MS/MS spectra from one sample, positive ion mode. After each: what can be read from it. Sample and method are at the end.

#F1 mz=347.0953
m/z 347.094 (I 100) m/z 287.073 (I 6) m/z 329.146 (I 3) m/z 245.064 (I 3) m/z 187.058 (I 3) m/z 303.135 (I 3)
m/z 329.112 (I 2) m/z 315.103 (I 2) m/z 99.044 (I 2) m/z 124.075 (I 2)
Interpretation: Best ion formula, uncertain: C12H20NaO10+. This scan alone may not settle the call. Elutes at 1.5 min.

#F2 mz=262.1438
m/z 262.144 (I 100)(precursor) m/z 216.102 (I 2)(C13H14NO2+ (C2H6O lost)) m/z 244.134 (I 2) m/z 216.139 (I 2)(C14H18NO+ (CH2O2 lost)) m/z 218.118 (I 1)(C13H16NO2+ (C2H4O lost)) m/z 244.096 (I 1)
m/z 126.055 (I 1)(C6H8NO2+) m/z 192.102 (I 1)(C11H14NO2+ (C4H6O lost)) m/z 202.123 (I 1)(C13H16NO+ (C2H4O2 lost)) m/z 203.116 (I 1)
Interpretation: Likely formula C15H19NO3 ([M+H]+, ion C15H20NO3+). Confidence 0.79. Elutes at 1.6 min.

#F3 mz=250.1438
m/z 250.144 (I 100)(precursor) m/z 188.127 (I 5) m/z 232.095 (I 5) m/z 232.134 (I 5)(C14H18NO2+ (H2O lost)) m/z 204.103 (I 4)(C12H14NO2+ (C2H6O lost)) m/z 190.123 (I 3)(C12H16NO+ (C2H4O2 lost))
m/z 204.138 (I 2)(C13H18NO+ (CH2O2 lost)) m/z 159.101 (I 1) m/z 98.060 (I 1)(C5H8NO+) m/z 206.118 (I 1)(C12H16NO2+ (C2H4O lost))
Interpretation: Best ion formula, uncertain: C14H20NO3+. Confidence 0.76. Elutes at 1.6 min.

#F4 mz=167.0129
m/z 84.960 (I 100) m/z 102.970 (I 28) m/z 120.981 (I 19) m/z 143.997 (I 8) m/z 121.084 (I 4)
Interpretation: Reads as inorganic or metal-containing ion. Confidence 0.80. Elutes at 1.5 min.

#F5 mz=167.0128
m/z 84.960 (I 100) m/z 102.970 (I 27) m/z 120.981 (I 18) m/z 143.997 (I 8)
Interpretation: Reads as inorganic or metal-containing ion. Confidence 0.80. Elutes at 1.6 min.

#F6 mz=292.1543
m/z 292.156 (I 100)(precursor) m/z 274.146 (I 3) m/z 98.060 (I 2)(C5H8NO+) m/z 274.109 (I 2) m/z 246.112 (I 2)(C14H16NO3+ (C2H6O lost)) m/z 275.140 (I 2)
m/z 162.091 (I 1)(C10H12NO+) m/z 228.103 (I 1)(C14H14NO2+ (C2H8O2 lost)) m/z 188.107 (I 1)(C12H14NO+) m/z 246.151 (I 1)
Interpretation: Likely formula C16H21NO4 ([M+H]+, ion C16H22NO4+). Confidence 0.75. Elutes at 1.4 min.

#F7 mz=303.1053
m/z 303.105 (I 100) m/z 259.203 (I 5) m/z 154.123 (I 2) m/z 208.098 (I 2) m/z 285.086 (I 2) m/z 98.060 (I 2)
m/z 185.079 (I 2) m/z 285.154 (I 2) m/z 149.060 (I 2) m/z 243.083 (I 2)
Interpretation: Fragments with one fitting formula: 98.060 C5H8NO+. No confident formula. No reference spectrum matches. Elutes at 1.4 min.

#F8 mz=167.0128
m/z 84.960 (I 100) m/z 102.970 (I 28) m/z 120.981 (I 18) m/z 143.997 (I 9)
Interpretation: Reads as inorganic or metal-containing ion. Confidence 0.80. Elutes at 1.3 min.

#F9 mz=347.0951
m/z 347.094 (I 100)(precursor) m/z 287.074 (I 5)(C10H16NaO8+ (C2H4O2 lost)) m/z 245.064 (I 4)(C8H14NaO7+) m/z 187.058 (I 3)(C6H12NaO5+) m/z 285.092 (I 3) m/z 245.099 (I 3)(C9H18NaO6+)
m/z 329.113 (I 2) m/z 185.043 (I 2)(C6H10NaO5+) m/z 329.079 (I 2) m/z 315.104 (I 2)
Interpretation: Best ion formula, uncertain: C12H20NaO10+. Confidence 0.76. Elutes at 1.4 min.

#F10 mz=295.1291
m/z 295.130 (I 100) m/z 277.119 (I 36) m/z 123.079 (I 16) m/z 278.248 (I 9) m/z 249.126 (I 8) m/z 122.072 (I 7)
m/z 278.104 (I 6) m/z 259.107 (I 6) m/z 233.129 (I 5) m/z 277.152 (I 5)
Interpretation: Likely formula C14H18N2O5 ([M+H]+, ion C14H19N2O5+). Elutes at 1.6 min.

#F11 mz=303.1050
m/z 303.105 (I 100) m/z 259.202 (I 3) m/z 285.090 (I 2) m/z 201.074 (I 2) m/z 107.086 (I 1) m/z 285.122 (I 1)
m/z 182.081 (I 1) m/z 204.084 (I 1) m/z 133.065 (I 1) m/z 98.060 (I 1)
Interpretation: Composition C11H20NaO8+; not identified further. This scan alone may not settle the call. Elutes at 1.7 min.

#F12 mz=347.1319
m/z 347.131 (I 100)(precursor) m/z 287.074 (I 6)(C10H16NaO8+ (C3H8O lost)) m/z 245.063 (I 3)(C8H14NaO7+) m/z 245.100 (I 3)(C9H18NaO6+) m/z 187.057 (I 3)(C6H12NaO5+) m/z 329.081 (I 2)
m/z 287.107 (I 2) m/z 329.148 (I 2) m/z 303.136 (I 1) m/z 185.043 (I 1)(C6H10NaO5+)
Interpretation: Best ion formula, uncertain: C13H24NaO9+. This scan alone may not settle the call. Confidence 0.69. Elutes at 1.3 min.

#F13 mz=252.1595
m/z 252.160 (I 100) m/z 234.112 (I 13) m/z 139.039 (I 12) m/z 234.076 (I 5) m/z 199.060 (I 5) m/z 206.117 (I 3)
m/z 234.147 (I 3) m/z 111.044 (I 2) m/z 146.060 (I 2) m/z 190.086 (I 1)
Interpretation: Best ion formula, uncertain: C14H22NO3+. Elutes at 1.6 min.

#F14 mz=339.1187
m/z 339.117 (I 100)(precursor) m/z 321.107 (I 68) m/z 293.113 (I 31)(C14H17N2O5+ (CH2O2 lost)) m/z 321.145 (I 29) m/z 322.094 (I 14) m/z 303.097 (I 14)(C15H15N2O5+ (2 H2O lost))
m/z 275.100 (I 13)(C11H17NO7+•) m/z 277.118 (I 13)(C14H17N2O4+ (CH2O3 lost)) m/z 152.071 (I 11)(C8H10NO2+) m/z 111.044 (I 11)(C6H7O2+)
Interpretation: Likely formula C15H18N2O7 ([M+H]+, ion C15H19N2O7+). Confidence 0.84. Elutes at 1.6 min.

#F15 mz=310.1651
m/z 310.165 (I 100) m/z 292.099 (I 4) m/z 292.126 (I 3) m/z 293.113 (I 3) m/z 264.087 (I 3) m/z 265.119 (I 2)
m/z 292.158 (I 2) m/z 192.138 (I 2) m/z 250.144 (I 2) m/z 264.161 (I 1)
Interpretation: Best ion formula, uncertain: C16H24NO5+. This scan alone may not settle the call. Elutes at 1.7 min.

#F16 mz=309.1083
m/z 309.108 (I 100)(precursor) m/z 291.098 (I 38)(C14H15N2O5+ (H2O lost)) m/z 273.087 (I 32)(C14H13N2O4+ (2 H2O lost)) m/z 291.134 (I 14) m/z 263.105 (I 7) m/z 255.076 (I 6)(C14H11N2O3+ (3 H2O lost))
m/z 245.092 (I 4)(C13H13N2O3+ (CH2O2 + H2O lost)) m/z 292.082 (I 4)(C14H14NO6+ (NH3 lost)) m/z 122.071 (I 4) m/z 265.119 (I 3)(C13H17N2O4+ (CO2 lost))
Interpretation: Likely formula C14H16N2O6 ([M+H]+, ion C14H17N2O6+). Confidence 0.86. Elutes at 1.4 min.

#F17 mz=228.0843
m/z 196.058 (I 100)(C7H11NNaO4+ (CH4O lost)) m/z 228.084 (I 45)(precursor) m/z 163.940 (I 13) m/z 181.951 (I 10) m/z 150.091 (I 10) m/z 186.956 (I 6)
m/z 210.113 (I 6) m/z 168.138 (I 6) m/z 182.117 (I 5) m/z 146.962 (I 5)
Interpretation: Likely formula C8H15NO5 ([M+Na]+, ion C8H15NNaO5+). Confidence 0.75. Elutes at 1.5 min.

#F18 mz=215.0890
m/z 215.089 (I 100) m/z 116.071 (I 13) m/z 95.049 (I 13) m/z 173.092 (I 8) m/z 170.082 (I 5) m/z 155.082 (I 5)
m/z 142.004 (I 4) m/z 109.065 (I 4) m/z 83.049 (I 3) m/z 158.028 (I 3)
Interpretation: Best ion formula, uncertain: C8H16NaO5+. Elutes at 1.3 min.

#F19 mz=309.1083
m/z 309.108 (I 100)(precursor) m/z 291.098 (I 39)(C14H15N2O5+ (H2O lost)) m/z 273.088 (I 29)(C14H13N2O4+ (2 H2O lost)) m/z 291.134 (I 16) m/z 124.112 (I 13)(C8H14N+) m/z 255.076 (I 9)(C14H11N2O3+ (3 H2O lost))
m/z 122.071 (I 7) m/z 263.103 (I 5)(C13H15N2O4+ (CH2O2 lost)) m/z 123.079 (I 4) m/z 245.092 (I 4)(C13H13N2O3+ (CH2O2 + H2O lost))
Interpretation: Likely formula C14H16N2O6 ([M+H]+, ion C14H17N2O6+). Confidence 0.85. Elutes at 1.3 min.

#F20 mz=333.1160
m/z 333.115 (I 100)(precursor) m/z 273.095 (I 2)(C10H18NaO7+ (C2H4O2 lost)) m/z 315.165 (I 2) m/z 315.130 (I 2) m/z 231.084 (I 2)(C8H16NaO6+) m/z 95.049 (I 2)(C6H7O+)
m/z 86.060 (I 2) m/z 111.044 (I 1)(C6H7O2+) m/z 301.089 (I 1)(C11H18NaO8+ (CH4O lost)) m/z 165.054 (I 1)(C9H9O3+)
Interpretation: Best ion formula, uncertain: C12H22NaO9+. This scan alone may not settle the call. Confidence 0.74. Elutes at 1.4 min.

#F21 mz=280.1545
m/z 280.155 (I 100)(precursor) m/z 220.061 (I 4) m/z 262.145 (I 2)(C15H20NO3+ (H2O lost)) m/z 216.139 (I 2)(C14H18NO+ (CH2O2 + H2O lost)) m/z 220.134 (I 2)(C13H18NO2+ (C2H4O2 lost)) m/z 219.058 (I 1)
m/z 234.150 (I 1)(C14H20NO2+ (CH2O2 lost)) m/z 263.102 (I 1) m/z 192.102 (I 1)(C11H14NO2+ (C4H8O2 lost)) m/z 262.070 (I 1)
Interpretation: Best ion formula, uncertain: C15H22NO4+. Confidence 0.76. Elutes at 1.4 min.

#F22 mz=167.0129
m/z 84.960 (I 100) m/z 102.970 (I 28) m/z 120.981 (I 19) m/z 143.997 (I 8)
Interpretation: Reads as inorganic or metal-containing ion. Confidence 0.80. Elutes at 1.4 min.

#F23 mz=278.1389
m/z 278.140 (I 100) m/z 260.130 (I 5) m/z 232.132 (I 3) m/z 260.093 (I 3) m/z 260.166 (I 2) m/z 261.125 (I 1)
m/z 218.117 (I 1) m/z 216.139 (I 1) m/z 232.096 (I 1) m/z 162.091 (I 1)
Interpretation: Composition C15H20NO4+; not identified further. Elutes at 1.6 min.

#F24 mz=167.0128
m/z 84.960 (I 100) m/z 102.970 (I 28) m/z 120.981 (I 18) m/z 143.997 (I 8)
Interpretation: Reads as inorganic or metal-containing ion. Confidence 0.80. Elutes at 1.7 min.

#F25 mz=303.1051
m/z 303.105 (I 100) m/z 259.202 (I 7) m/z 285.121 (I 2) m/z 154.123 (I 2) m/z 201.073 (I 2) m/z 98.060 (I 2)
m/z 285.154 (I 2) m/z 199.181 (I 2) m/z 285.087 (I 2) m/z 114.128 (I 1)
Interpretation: Composition C11H20NaO8+; not identified further. This scan alone may not settle the call. Elutes at 1.6 min.

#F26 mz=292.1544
m/z 292.155 (I 100)(precursor) m/z 274.146 (I 4) m/z 274.070 (I 2) m/z 232.134 (I 2)(C14H18NO2+ (C2H4O2 lost)) m/z 206.118 (I 2)(C12H16NO2+ (C4H6O2 lost)) m/z 256.134 (I 1)(C16H18NO2+ (2 H2O lost))
m/z 204.102 (I 1)(C12H14NO2+ (C4H8O2 lost)) m/z 248.128 (I 1)(C14H18NO3+ (C2H4O lost)) m/z 274.112 (I 1) m/z 275.141 (I 1)
Interpretation: Composition C16H22NO4+; not identified further. Confidence 0.92. Elutes at 1.7 min.

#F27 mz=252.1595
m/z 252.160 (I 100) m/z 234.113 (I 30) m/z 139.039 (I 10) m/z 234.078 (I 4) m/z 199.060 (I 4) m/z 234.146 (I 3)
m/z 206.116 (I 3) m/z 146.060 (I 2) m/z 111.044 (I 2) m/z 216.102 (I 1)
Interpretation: Best ion formula, uncertain: C14H22NO3+. Elutes at 1.7 min.

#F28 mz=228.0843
m/z 196.058 (I 100)(C7H11NNaO4+ (CH4O lost)) m/z 228.085 (I 46)(precursor) m/z 163.940 (I 21) m/z 181.951 (I 16) m/z 210.113 (I 9) m/z 210.148 (I 9)
m/z 128.951 (I 8) m/z 210.077 (I 8) m/z 150.092 (I 8) m/z 146.962 (I 8)
Interpretation: Likely formula C8H15NO5 ([M+Na]+, ion C8H15NNaO5+). Confidence 0.74. Elutes at 1.4 min.

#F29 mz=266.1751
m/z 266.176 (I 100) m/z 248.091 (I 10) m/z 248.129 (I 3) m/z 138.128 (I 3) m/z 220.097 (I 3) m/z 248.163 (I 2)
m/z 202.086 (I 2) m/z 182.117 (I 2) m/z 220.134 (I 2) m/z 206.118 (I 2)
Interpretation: Composition C15H24NO3+; not identified further. This scan alone may not settle the call. Elutes at 1.6 min.

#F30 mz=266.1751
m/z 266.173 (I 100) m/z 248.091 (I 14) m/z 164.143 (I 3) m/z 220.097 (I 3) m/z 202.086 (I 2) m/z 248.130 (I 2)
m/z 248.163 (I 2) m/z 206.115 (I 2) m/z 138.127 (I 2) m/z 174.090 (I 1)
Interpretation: Fragments with one fitting formula: 164.143 C11H18N+, 138.127 C9H16N+. No confident formula. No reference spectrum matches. Elutes at 1.7 min.

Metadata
Source given for the study: environmental samples
Mass spectrometer: Q Exactive
Preparation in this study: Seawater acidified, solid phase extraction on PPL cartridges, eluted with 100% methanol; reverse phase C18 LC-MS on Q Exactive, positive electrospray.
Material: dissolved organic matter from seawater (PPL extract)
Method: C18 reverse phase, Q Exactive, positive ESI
Extract: solid phase extraction (PPL), methanol
Dataset: Lab ETNP 2017 and 2018
